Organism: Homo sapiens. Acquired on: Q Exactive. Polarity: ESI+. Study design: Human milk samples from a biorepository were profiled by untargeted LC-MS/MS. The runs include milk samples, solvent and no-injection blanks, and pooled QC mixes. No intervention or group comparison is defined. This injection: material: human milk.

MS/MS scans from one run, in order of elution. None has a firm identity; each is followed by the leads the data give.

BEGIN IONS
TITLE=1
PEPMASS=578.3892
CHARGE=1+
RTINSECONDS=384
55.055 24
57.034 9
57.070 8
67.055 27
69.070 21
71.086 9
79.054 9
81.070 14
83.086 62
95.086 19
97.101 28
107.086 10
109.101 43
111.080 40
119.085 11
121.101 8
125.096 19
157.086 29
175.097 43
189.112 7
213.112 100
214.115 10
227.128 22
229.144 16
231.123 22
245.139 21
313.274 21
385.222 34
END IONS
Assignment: By mass alone: 111.080 C7H11O+, 109.101 C8H13+, 83.086 C6H11+. Tentative formulas, best first: C29H56NO10+ 0.49.

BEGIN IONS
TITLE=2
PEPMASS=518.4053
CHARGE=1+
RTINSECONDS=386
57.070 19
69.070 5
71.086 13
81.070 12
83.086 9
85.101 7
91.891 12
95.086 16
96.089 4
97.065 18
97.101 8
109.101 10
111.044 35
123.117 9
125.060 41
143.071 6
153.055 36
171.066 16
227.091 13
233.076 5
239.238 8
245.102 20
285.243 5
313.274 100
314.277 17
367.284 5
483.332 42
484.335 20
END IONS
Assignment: Best ion formula, uncertain: C28H56NO7+.

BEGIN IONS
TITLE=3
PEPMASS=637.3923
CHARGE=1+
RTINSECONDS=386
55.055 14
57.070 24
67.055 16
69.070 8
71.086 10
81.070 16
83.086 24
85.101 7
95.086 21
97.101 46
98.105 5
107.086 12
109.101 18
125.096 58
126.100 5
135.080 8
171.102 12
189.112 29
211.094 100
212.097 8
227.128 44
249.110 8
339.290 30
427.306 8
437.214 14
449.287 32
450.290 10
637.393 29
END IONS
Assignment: Best ion formula, uncertain: C33H58NaO10+.

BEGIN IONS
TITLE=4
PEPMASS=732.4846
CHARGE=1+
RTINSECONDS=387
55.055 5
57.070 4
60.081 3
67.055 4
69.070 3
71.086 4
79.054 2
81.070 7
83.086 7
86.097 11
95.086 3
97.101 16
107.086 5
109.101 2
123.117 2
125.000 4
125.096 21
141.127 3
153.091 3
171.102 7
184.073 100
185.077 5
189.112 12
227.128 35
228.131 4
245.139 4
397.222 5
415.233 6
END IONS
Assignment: By mass alone: 125.096 C8H13O+, 97.101 C7H13+, 86.097 C5H12N+.

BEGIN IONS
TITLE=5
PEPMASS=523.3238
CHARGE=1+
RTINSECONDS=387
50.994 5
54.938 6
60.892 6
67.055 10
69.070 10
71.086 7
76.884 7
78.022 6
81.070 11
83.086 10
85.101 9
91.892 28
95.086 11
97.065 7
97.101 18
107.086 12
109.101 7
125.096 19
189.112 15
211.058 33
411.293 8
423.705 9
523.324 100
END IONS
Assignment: By mass alone: 125.096 C8H13O+, 107.086 C8H11+, 97.101 C7H13+.

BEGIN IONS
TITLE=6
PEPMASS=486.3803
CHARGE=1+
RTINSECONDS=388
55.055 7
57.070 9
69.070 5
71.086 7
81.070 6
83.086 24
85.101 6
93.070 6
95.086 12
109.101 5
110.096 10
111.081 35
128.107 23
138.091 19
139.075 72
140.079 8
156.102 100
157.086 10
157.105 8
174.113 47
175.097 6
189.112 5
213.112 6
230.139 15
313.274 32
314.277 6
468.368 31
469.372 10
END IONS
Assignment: Ion C27H52NO6+, likely [M+H]+ of C27H51NO6; structure open. Likely class: Glycerolipids.

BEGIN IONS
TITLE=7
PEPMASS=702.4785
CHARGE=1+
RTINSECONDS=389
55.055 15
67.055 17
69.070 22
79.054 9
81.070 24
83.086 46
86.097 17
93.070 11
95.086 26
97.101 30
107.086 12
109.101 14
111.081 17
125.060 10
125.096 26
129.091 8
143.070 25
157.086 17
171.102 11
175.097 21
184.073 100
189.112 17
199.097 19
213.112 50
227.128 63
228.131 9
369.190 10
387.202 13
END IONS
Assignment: By mass alone: 97.101 C7H13+, 95.086 C7H11+, 83.086 C6H11+.

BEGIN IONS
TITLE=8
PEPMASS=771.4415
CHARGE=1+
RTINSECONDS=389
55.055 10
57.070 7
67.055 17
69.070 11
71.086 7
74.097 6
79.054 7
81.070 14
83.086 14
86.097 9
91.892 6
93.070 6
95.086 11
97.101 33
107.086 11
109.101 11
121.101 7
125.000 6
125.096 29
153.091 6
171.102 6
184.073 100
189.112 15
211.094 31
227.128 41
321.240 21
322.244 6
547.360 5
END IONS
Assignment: By mass alone: 125.096 C8H13O+, 97.101 C7H13+, 67.055 C5H7+.

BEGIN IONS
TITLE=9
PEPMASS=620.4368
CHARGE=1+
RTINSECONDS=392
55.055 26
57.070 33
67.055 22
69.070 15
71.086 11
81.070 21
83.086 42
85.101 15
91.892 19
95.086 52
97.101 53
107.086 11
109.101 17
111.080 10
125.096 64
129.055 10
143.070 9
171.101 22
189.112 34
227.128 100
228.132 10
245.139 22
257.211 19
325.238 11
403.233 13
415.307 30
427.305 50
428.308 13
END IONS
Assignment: Best ion formula, uncertain: C32H62NO10+.

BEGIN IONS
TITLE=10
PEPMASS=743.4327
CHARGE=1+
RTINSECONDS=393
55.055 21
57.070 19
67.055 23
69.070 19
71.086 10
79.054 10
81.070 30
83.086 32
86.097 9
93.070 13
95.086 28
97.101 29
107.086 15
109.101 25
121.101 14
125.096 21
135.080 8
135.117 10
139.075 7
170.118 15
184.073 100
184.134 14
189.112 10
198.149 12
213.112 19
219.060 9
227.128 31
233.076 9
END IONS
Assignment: By mass alone: 97.101 C7H13+, 83.086 C6H11+, 81.070 C6H9+.

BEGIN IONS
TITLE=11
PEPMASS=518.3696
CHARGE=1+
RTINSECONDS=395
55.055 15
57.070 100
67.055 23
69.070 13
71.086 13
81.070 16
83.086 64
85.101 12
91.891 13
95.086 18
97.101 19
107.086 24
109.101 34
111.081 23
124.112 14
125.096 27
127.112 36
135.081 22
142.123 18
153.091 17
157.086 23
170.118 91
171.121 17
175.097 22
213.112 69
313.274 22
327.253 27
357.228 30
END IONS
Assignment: Best ion formula, uncertain: C27H52NO8+.
Structure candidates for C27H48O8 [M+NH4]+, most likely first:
  2,3-diacetyloxypropyl 12-acetyloxyoctadecanoate, CCCCCCC(CCCCCCCCCCC(=O)OCC(COC(C)=O)OC(C)=O)OC(C)=O (7%)
  none of these (93%)

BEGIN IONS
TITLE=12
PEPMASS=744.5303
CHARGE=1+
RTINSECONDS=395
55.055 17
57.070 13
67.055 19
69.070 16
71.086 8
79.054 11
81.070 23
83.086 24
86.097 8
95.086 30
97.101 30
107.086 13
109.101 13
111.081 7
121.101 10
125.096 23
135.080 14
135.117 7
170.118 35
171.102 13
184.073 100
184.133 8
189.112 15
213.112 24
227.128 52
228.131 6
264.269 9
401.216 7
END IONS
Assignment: By mass alone: 170.118 C9H16NO2+, 97.101 C7H13+, 95.086 C7H11+. Tentative formulas, best first: C44H75NO6P+ 0.14.

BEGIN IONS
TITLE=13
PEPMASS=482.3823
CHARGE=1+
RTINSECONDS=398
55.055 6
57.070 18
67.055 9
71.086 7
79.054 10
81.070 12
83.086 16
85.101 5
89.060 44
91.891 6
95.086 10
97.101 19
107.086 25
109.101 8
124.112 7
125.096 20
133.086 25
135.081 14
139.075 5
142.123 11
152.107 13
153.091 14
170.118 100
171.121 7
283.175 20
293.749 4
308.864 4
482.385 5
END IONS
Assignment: By mass alone: 170.118 C9H16NO2+, 107.086 C8H11+, 89.060 C4H9O2+. Commonly read as 89.060 (polyethylene glycol unit), though other structures fit.

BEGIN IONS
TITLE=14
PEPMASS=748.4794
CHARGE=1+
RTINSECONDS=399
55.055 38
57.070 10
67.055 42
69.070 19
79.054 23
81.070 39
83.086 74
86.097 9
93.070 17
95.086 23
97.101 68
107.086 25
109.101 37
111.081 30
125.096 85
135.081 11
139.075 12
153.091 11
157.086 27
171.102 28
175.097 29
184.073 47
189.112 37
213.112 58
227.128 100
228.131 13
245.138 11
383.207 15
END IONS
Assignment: By mass alone: 125.096 C8H13O+, 97.101 C7H13+, 83.086 C6H11+. Tentative formulas, best first: C45H66NO8+ 0.43.

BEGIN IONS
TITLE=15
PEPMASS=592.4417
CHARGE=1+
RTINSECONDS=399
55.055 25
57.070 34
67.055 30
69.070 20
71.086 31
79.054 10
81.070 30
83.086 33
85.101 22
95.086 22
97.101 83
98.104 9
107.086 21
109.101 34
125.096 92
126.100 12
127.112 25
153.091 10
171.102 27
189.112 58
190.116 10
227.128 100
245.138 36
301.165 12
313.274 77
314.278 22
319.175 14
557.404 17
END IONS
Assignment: Neutral losses: H2O + NH3 to 557.404. Best ion formula, uncertain: C31H62NO9+. This ion alone may not settle the call.

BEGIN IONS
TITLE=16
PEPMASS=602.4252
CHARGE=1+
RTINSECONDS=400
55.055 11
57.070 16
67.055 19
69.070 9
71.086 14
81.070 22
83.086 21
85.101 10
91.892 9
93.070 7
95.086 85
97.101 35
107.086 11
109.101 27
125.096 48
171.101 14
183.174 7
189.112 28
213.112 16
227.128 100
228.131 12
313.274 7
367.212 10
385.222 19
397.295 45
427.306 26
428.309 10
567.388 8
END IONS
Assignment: By mass alone: 125.096 C8H13O+, 97.101 C7H13+, 95.086 C7H11+. Tentative formulas, best first: C32H60NO9+ 0.36.

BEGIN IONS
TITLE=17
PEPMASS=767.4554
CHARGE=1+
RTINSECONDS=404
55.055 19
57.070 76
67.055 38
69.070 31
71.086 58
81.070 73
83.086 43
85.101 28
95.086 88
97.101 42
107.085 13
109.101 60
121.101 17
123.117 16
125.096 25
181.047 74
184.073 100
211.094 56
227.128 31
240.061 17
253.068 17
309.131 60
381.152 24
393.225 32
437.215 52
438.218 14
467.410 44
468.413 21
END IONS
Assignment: By mass alone: 95.086 C7H11+, 81.070 C6H9+, 57.070 C4H9+.

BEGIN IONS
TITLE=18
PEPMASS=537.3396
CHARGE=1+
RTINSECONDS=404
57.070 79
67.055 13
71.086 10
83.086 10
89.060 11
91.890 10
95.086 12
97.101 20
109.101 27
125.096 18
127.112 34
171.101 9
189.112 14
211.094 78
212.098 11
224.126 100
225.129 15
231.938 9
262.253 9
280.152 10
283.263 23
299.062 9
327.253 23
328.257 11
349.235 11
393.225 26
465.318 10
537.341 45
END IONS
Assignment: Best ion formula, uncertain: C28H50NaO8+.

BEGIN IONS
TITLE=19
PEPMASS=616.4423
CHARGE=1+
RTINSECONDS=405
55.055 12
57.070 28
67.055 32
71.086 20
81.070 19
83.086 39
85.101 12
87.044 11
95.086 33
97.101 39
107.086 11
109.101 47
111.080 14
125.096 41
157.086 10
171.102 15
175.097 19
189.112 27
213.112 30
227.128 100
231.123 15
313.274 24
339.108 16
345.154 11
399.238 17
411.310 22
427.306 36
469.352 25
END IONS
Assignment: By mass alone: 125.096 C8H13O+, 109.101 C8H13+, 83.086 C6H11+. Tentative formulas, best first: C33H62NO9+ 0.70. If right, neutral C33H58O9, [M+NH4]+.
